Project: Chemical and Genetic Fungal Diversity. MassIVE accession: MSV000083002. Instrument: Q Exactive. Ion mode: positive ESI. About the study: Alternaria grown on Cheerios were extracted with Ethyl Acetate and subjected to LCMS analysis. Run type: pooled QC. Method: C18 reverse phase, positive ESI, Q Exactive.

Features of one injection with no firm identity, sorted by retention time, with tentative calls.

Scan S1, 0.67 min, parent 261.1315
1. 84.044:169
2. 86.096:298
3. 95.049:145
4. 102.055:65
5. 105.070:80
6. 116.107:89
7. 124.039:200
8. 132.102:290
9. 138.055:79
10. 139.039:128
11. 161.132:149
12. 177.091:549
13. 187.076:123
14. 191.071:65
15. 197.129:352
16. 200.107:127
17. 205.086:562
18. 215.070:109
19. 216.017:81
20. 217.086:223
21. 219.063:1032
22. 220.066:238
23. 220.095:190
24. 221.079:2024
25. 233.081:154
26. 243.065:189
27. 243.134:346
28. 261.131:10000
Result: Fragments with one fitting formula: 161.132 C12H17+, 132.102 C6H14NO2+, 124.039 C6H6NO2+, 95.049 C6H7O+, 86.096 C5H12N+, 84.044 C4H6NO+.

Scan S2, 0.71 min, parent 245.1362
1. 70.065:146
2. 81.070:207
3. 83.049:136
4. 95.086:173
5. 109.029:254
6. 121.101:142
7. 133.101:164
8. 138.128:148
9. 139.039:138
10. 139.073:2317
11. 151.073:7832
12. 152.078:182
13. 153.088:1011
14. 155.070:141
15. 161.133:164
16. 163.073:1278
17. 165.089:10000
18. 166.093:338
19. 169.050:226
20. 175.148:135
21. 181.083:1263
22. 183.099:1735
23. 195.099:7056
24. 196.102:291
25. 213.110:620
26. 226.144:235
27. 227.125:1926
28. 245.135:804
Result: Ion formula probably C8H17N6O3+.
Peaks:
- 163.073 C6H7N6+ loss of C2H10O3
- 165.089 C6H9N6+ loss of C2H8O3
- 181.083 C6H9N6O+ loss of C2H8O2
- 183.099 C6H11N6O+ loss of C2H6O2
- 195.099 C7H11N6O+ loss of CH6O2
- 213.110 C7H13N6O2+ loss of CH4O
- 227.125 C8H15N6O2+ loss of H2O
- 245.135 C8H17N6O3+ (precursor)
Candidates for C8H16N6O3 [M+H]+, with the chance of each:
- 30% COCNc1nc(NCO)nc(NCOC)n1
- 18% COCN(COC)c1nc(N)nc(NCO)n1
- 52% something else

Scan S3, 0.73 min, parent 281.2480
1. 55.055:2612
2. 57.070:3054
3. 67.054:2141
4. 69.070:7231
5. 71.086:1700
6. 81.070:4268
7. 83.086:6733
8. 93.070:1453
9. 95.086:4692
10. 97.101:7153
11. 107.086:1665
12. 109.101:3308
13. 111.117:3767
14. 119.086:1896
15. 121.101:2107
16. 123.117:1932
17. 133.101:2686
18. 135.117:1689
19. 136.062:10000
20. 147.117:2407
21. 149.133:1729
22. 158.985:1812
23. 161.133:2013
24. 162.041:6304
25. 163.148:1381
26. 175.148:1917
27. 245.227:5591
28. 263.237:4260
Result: Precursor loses H2O to 263.237, 2 H2O to 245.227. Fragments with one fitting formula: 163.148 C12H19+, 149.133 C11H17+, 135.117 C10H15+, 123.117 C9H15+, 121.101 C9H13+, 111.117 C8H15+, 109.101 C8H13+, 107.086 C8H11+, 97.101 C7H13+, 95.086 C7H11+, 93.070 C7H9+, 83.086 C6H11+, 81.070 C6H9+, 71.086 C5H11+, 69.070 C5H9+, 67.054 C5H7+, 57.070 C4H9+, 55.055 C4H7+.

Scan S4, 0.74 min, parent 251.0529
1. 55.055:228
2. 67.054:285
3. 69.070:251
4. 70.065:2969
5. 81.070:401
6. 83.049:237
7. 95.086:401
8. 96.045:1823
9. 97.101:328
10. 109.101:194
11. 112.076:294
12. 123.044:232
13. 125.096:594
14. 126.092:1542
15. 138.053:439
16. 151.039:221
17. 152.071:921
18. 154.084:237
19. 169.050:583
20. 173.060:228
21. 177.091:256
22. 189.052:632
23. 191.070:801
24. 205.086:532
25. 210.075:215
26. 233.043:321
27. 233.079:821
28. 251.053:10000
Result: Precursor loses H2O to 233.043. Fragments with one fitting formula: 169.050 C8H9O4+, 123.044 C7H7O2+, 96.045 C5H6NO+, 95.086 C7H11+, 83.049 C5H7O+, 81.070 C6H9+, 70.065 C4H8N+, 69.070 C5H9+, 67.054 C5H7+, 55.055 C4H7+. Possible markers: 70.065 (proline immonium).

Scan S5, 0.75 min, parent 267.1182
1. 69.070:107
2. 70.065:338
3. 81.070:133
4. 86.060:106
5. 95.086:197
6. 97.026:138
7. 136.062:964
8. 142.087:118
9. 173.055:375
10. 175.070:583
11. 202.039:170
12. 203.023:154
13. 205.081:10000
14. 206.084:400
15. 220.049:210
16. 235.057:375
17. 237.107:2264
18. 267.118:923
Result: C8H16N6NaO3+; most likely C8H16N6O3 as [M+Na]+. No structure assigned.
Peaks:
- 136.062 C5H6N5+ loss of C3H10NNaO3
- 205.081 C6H10N6NaO+ loss of C2H6O2
- 237.107 C7H14N6NaO2+ loss of CH2O
- 267.118 C8H16N6NaO3+ (precursor)
Candidates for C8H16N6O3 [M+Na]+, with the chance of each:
- 47% COCN(COC)c1nc(N)nc(NCO)n1
- 10% COCNc1nc(NCO)nc(NCOC)n1
- 5% COCNc1nc(N)nc(N(CO)COC)n1
- 38% something else

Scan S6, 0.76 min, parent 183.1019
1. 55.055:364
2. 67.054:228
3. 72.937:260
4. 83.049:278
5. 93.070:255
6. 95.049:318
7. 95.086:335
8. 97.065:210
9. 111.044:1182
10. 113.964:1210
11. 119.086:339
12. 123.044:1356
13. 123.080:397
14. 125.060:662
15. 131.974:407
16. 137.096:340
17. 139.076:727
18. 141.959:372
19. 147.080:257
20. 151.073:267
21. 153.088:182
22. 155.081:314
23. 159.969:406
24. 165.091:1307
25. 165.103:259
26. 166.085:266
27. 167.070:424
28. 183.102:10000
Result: C10H15O3+; most likely C10H14O3 as [M+H]+. No structure assigned.
Peaks:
- 55.055 C4H7+ loss of C6H8O3
- 67.054 C5H7+ loss of C5H8O3
- 83.049 C5H7O+ loss of C5H8O2
- 93.070 C7H9+ loss of C3H6O3
- 95.049 C6H7O+ loss of C4H8O2
- 95.086 C7H11+ loss of C3H4O3
- 97.065 C6H9O+ loss of C4H6O2
- 111.044 C6H7O2+ loss of C4H8O
- 119.086 C9H11+ loss of CH2O2 + H2O
- 123.044 C7H7O2+ loss of C3H8O
- 123.080 C8H11O+ loss of C2H4O2
- 125.060 C7H9O2+ loss of C3H6O
- 137.096 C9H13O+ loss of CH2O2
- 139.076 C8H11O2+ loss of C2H4O
- 147.080 C10H11O+ loss of 2 H2O
- 165.091 C10H13O2+ loss of H2O
- 167.070 C9H11O3+ loss of CH4
- 183.102 C10H15O3+ (precursor)

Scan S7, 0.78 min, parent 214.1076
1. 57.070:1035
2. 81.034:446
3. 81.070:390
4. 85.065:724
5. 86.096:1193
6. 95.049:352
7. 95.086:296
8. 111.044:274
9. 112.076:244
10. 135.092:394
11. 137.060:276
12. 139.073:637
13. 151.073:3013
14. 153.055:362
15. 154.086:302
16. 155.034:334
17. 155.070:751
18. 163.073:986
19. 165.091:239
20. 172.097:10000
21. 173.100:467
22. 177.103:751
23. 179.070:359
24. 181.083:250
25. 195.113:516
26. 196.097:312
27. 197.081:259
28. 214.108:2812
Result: C10H16NO4+; most likely C10H15NO4 as [M+H]+. No structure assigned.
Peaks:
- 57.070 C4H9+ loss of C6H7NO4
- 81.034 C5H5O+ loss of C5H11NO3
- 85.065 C5H9O+ loss of C5H7NO3
- 86.096 C5H12N+ loss of C5H4O4
- 155.070 C8H11O3+ loss of C2H5NO
- 172.097 C8H14NO3+ loss of C2H2O
- 214.108 C10H16NO4+ (precursor)

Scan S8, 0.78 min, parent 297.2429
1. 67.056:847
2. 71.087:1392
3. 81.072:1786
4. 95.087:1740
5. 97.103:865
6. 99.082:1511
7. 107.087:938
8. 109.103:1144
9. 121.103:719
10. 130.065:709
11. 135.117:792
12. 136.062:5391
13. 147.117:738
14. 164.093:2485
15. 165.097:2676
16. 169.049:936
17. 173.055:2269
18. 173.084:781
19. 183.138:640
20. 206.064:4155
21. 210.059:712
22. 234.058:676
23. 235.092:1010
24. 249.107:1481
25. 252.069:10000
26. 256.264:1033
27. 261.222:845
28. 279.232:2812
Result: The ion is C18H33O3+. A better scan would help confirm this. Some main peaks are unassigned, so the spectrum may be mixed.

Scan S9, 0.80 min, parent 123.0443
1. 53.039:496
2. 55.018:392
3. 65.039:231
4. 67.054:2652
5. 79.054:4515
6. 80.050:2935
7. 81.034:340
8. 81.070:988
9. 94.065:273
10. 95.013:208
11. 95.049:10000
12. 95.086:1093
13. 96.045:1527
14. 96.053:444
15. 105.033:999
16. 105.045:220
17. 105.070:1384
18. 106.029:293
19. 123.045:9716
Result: Ion formula probably C7H7O2+.
Peaks:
- 53.039 C4H5+ loss of C3H2O2
- 67.054 C5H7+ loss of C2O2
- 79.054 C6H7+ loss of CO2
- 95.049 C6H7O+ loss of CO
- 105.033 C7H5O+ loss of H2O
- 123.045 C7H7O2+ (precursor)

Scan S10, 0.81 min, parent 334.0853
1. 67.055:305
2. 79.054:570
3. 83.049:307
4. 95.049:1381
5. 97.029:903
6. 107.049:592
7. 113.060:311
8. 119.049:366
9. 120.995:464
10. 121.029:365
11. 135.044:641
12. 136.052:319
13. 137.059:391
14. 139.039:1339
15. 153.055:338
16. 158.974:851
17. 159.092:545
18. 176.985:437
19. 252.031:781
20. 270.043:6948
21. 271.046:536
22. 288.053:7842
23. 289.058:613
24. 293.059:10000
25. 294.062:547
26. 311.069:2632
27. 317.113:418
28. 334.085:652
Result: Fragments with one fitting formula: 159.092 C10H11N2+, 139.039 C7H7O3+, 107.049 C7H7O+, 97.029 C5H5O2+, 95.049 C6H7O+, 79.054 C6H7+.

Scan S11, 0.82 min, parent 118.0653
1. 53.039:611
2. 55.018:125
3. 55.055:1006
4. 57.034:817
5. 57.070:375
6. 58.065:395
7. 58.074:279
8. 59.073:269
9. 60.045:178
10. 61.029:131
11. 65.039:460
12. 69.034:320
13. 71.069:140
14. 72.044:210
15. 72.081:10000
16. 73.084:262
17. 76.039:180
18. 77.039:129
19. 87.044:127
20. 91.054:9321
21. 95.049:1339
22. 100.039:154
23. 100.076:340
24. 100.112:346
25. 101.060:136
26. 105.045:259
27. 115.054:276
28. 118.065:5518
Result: Ion formula probably C8H8N+.

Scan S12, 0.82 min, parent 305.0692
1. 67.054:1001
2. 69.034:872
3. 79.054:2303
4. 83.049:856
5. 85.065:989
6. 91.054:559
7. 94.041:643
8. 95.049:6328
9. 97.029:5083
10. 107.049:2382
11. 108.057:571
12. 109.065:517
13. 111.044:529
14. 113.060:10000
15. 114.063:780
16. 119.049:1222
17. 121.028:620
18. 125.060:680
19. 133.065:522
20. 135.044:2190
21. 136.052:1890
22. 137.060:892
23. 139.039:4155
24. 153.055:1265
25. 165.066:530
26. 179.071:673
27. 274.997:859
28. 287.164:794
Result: C12H17O7S+; most likely C12H16O7S as [M+H]+. No structure assigned. This ion alone may not settle the call.
Peaks:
- 67.054 C5H7+
- 69.034 C4H5O+
- 79.054 C6H7+
- 83.049 C5H7O+
- 85.065 C5H9O+
- 91.054 C7H7+
- 95.049 C6H7O+
- 97.029 C5H5O2+
- 107.049 C7H7O+ loss of C5H10O6S
- 109.065 C7H9O+ loss of C5H8O6S
- 111.044 C6H7O2+ loss of C6H10O5S
- 113.060 C6H9O2+ loss of C6H8O5S
- 119.049 C8H7O+ loss of C4H10O6S
- 121.028 C7H5O2+ loss of C5H12O5S
- 125.060 C7H9O2+ loss of C5H8O5S
- 133.065 C9H9O+ loss of C3H8O6S
- 135.044 C8H7O2+ loss of C4H10O5S
- 136.052 C8H8O2+•
- 137.060 C8H9O2+ loss of C4H8O5S
- 139.039 C7H7O3+ loss of C5H10O4S
- 153.055 C8H9O3+ loss of C4H8O4S
- 179.071 C10H11O3+ loss of C2H6O4S

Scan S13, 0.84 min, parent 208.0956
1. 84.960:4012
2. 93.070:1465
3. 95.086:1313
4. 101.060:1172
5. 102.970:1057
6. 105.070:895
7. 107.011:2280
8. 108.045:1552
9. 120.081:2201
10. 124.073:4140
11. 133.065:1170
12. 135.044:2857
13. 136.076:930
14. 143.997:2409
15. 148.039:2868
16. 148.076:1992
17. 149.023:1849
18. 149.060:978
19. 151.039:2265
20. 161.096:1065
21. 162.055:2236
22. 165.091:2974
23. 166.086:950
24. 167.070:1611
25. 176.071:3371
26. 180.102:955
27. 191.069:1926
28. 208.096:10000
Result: Precursor loses NH3 to 191.069, C2H2O to 166.086, C2H6O to 162.055, C2H5NO2 to 133.065. Fragments with one fitting formula: 136.076 C8H10NO+, 120.081 C8H10N+, 108.045 C6H6NO+, 105.070 C8H9+, 101.060 C5H9O2+, 95.086 C7H11+, 93.070 C7H9+. Possible markers: 136.076 (tyrosine immonium), 120.081 (phenylalanine immonium).

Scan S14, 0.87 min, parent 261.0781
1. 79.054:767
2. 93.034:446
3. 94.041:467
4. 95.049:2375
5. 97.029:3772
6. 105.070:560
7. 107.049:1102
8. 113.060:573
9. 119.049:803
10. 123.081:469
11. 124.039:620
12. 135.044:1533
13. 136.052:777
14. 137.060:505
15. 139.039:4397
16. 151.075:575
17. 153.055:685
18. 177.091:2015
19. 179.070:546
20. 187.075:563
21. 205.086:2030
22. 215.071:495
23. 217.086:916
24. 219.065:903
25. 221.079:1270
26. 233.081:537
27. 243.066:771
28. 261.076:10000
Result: Fragments with one fitting formula: 153.055 C8H9O3+, 139.039 C7H7O3+, 137.060 C8H9O2+, 123.081 C8H11O+, 113.060 C6H9O2+, 107.049 C7H7O+, 105.070 C8H9+, 97.029 C5H5O2+, 95.049 C6H7O+, 93.034 C6H5O+, 79.054 C6H7+.

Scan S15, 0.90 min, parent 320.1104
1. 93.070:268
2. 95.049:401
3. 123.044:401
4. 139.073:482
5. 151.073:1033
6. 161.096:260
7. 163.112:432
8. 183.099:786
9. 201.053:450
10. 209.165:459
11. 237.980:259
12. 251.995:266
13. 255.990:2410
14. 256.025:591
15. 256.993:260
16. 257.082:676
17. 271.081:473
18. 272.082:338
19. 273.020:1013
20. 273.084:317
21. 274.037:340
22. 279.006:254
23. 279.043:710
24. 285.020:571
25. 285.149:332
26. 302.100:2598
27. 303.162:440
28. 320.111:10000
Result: Ion formula probably C14H19NNaO6+. A better scan would help confirm this.

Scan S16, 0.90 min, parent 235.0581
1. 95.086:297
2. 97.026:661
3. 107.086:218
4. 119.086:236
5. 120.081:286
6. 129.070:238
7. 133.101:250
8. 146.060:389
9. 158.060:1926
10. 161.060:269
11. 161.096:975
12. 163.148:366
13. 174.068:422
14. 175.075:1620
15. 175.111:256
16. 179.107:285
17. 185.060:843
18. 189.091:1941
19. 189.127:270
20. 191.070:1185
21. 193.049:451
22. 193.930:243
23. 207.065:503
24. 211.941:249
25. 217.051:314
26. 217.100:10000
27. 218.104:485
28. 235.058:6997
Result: Ion formula probably C10H12NaO5+. This ion alone may not settle the call.

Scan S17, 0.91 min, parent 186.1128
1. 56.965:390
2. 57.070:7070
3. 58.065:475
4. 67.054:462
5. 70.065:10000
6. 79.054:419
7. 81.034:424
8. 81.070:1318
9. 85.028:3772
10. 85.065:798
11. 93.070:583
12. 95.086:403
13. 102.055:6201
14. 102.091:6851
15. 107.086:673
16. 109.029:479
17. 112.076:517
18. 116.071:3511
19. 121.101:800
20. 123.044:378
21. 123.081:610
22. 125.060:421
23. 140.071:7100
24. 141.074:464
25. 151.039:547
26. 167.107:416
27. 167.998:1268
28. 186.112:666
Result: C9H16NO3+; most likely C9H15NO3 as [M+H]+. No structure assigned.
Peaks:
- 57.070 C4H9+ loss of C5H7NO3
- 58.065 C3H8N+ loss of C6H8O3
- 67.054 C5H7+ loss of C4H9NO3
- 70.065 C4H8N+ loss of C5H8O3
- 79.054 C6H7+ loss of C3H9NO3
- 81.034 C5H5O+ loss of C4H11NO2
- 81.070 C6H9+ loss of C3H7NO3
- 85.028 C4H5O2+ loss of C5H11NO
- 85.065 C5H9O+ loss of C4H7NO2
- 93.070 C7H9+ loss of C2H7NO3
- 95.086 C7H11+ loss of C2H5NO3
- 102.055 C4H8NO2+ loss of C5H8O
- 102.091 C5H12NO+ loss of C4H4O2
- 107.086 C8H11+ loss of CH5NO3
- 109.029 C6H5O2+ loss of C3H11NO
- 112.076 C6H10NO+ loss of C3H6O2
- 116.071 C5H10NO2+ loss of C4H6O
- 123.081 C8H11O+ loss of CH5NO2
- 125.060 C7H9O2+ loss of C2H7NO
- 140.071 C7H10NO2+ loss of C2H6O
- 186.112 C9H16NO3+ (precursor)

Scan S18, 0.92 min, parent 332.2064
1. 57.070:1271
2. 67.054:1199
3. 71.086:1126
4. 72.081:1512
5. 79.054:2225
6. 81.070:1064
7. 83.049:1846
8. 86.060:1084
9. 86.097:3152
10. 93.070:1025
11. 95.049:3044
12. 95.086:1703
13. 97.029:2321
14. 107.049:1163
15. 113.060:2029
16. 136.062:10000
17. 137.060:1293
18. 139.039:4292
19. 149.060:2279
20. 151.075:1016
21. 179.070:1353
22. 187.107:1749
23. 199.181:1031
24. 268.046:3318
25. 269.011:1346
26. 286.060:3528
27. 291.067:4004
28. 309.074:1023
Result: Ion formula probably C16H30NO6+. A better scan would help confirm this.
Peaks:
- 57.070 C4H9+
- 67.054 C5H7+
- 71.086 C5H11+
- 79.054 C6H7+
- 81.070 C6H9+
- 83.049 C5H7O+
- 93.070 C7H9+
- 95.049 C6H7O+
- 95.086 C7H11+
- 97.029 C5H5O2+
- 107.049 C7H7O+
- 113.060 C6H9O2+
- 137.060 C8H9O2+ loss of C8H21NO4
- 139.039 C7H7O3+ loss of C9H23NO3
- 149.060 C9H9O2+ loss of C7H21NO4
- 151.075 C9H11O2+ loss of C7H19NO4
- 179.070 C10H11O3+ loss of C6H19NO3

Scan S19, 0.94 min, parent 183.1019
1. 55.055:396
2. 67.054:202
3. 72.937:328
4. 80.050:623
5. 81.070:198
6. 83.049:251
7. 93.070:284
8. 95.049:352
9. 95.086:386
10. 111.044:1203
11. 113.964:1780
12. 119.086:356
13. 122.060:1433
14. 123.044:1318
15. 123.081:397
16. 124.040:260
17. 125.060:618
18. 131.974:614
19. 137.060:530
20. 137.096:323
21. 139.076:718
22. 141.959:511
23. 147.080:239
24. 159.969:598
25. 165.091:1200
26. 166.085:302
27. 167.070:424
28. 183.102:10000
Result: C10H15O3+; most likely C10H14O3 as [M+H]+. No structure assigned.
Peaks:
- 55.055 C4H7+ loss of C6H8O3
- 67.054 C5H7+ loss of C5H8O3
- 81.070 C6H9+ loss of C4H6O3
- 83.049 C5H7O+ loss of C5H8O2
- 93.070 C7H9+ loss of C3H6O3
- 95.049 C6H7O+ loss of C4H8O2
- 95.086 C7H11+ loss of C3H4O3
- 111.044 C6H7O2+ loss of C4H8O
- 119.086 C9H11+ loss of CH2O2 + H2O
- 123.044 C7H7O2+ loss of C3H8O
- 123.081 C8H11O+ loss of C2H4O2
- 125.060 C7H9O2+ loss of C3H6O
- 137.060 C8H9O2+ loss of C2H6O
- 137.096 C9H13O+ loss of CH2O2
- 139.076 C8H11O2+ loss of C2H4O
- 147.080 C10H11O+ loss of 2 H2O
- 165.091 C10H13O2+ loss of H2O
- 167.070 C9H11O3+ loss of CH4
- 183.102 C10H15O3+ (precursor)
